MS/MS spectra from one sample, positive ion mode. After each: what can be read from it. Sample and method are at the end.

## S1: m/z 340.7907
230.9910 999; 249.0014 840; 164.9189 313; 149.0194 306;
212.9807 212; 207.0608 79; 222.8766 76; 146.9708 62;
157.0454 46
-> Likely inorganic or metal-containing ion. This scan alone may not settle the call. Estimated probability 0.78. RT 0.6 min.

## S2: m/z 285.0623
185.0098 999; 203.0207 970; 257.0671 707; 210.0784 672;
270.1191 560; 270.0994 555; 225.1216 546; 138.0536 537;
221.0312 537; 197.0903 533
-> Precursor loses CO to 257.0671. Small ions: 138.0536 C7H8NO2+. RT 0.9 min.

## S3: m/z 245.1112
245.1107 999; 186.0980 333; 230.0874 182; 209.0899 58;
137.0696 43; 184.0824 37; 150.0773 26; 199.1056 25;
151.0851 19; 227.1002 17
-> Likely Palythine, COC1=C(NCC(=O)O)CC(O)(CO)CC1=N (C10H16N2O5, [M+H]+). Class: Carboxylic acids and derivatives. Estimated probability 0.79. RT 0.7 min.
Peak formulas, by exact mass: 245.1107 C10H17N2O5+ (precursor); 230.0874 C9H14N2O5+•; 227.1002 C10H15N2O4+; 209.0899 C10H13N2O3+; 199.1056 C9H15N2O3+; 184.0824 C8H12N2O3+•; 151.0851 C8H11N2O+; 137.0696 C7H9N2O+
Chance of each structure for C10H16N2O5 [M+H]+: 0.79 Palythine, COC1=C(NCC(=O)O)CC(O)(CO)CC1=N; 0.21 none of these

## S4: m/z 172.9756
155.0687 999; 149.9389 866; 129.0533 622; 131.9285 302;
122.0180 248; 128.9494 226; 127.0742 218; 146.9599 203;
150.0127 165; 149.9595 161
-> Likely inorganic or metal-containing ion. Estimated probability 0.80. RT 0.9 min.

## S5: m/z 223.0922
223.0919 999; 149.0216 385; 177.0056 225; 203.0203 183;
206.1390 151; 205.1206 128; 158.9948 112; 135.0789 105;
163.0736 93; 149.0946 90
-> Ion formula C10H16NaO4+; adduct and structure open. This ion alone may not settle the call. RT 0.9 min.

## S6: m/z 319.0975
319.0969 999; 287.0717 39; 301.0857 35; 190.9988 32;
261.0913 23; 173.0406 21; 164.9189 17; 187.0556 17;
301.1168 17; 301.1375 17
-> Best ion formula, uncertain: C11H20NaO9+. RT 0.8 min.

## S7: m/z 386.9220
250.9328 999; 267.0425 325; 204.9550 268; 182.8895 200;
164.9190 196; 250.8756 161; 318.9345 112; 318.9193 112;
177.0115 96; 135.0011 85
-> Likely inorganic or metal-containing ion. Estimated probability 0.80. RT 0.6 min.

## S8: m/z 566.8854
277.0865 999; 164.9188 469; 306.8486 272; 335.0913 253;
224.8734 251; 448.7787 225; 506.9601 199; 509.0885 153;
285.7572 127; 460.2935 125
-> Likely inorganic or metal-containing ion. This scan alone may not settle the call. Estimated probability 0.72. RT 0.6 min.

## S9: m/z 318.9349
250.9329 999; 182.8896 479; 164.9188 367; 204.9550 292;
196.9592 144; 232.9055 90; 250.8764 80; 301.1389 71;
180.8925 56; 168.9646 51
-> Likely inorganic or metal-containing ion. Estimated probability 0.80. RT 0.6 min.

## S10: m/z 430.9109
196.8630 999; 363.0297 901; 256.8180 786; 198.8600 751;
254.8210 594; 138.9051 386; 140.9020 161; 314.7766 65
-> Likely inorganic or metal-containing ion. Estimated probability 0.80. RT 0.6 min.

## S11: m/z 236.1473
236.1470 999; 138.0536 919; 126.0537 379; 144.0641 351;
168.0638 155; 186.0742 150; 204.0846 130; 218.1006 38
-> No confident match or formula. RT 0.7 min.

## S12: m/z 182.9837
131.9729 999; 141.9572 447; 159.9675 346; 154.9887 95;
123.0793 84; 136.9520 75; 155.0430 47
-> Likely inorganic or metal-containing ion. Estimated probability 0.80. RT 0.9 min.

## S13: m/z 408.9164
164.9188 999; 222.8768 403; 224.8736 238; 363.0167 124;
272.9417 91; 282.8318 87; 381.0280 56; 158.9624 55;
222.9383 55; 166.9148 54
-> Likely inorganic or metal-containing ion. Estimated probability 0.80. RT 0.6 min.

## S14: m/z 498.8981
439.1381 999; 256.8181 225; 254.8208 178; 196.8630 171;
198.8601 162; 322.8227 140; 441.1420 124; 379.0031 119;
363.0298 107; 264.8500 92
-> Likely inorganic or metal-containing ion. Estimated probability 0.80. RT 0.6 min.

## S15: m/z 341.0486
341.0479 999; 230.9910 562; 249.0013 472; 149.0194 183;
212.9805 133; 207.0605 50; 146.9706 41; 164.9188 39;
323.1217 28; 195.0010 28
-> [M+Na]+ of C9H18O10S; a weak lead is O=S(=O)(O)CC1OC(OCC(O)CO)C(O)C(O)C1O or something close to it. Estimated probability 0.51. RT 0.7 min.
Peak formulas, by exact mass: 341.0479 C9H18NaO10S+ (precursor); 249.0013 C6H10NaO7S+; 146.9706 C2H4NaO4S+
Chance of each structure for C9H18O10S [M+Na]+: 0.42 O=S(=O)(O)CC1OC(OCC(O)CO)C(O)C(O)C1O; 0.31 O=S(=O)(O)CC1OC(OC(CO)CO)C(O)C(O)C1O; 0.27 none of these

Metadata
Listed for the study as a whole: Synechococcus, environmental samples
Instrument: Orbitrap Fusion
Preparation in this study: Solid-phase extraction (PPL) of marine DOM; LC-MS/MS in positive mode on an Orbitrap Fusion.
Material: algal extract diluted in marine DOM
Method: positive mode MS2, Orbitrap Fusion
Study: DOM Interlab-LCMS 2021 - lab20
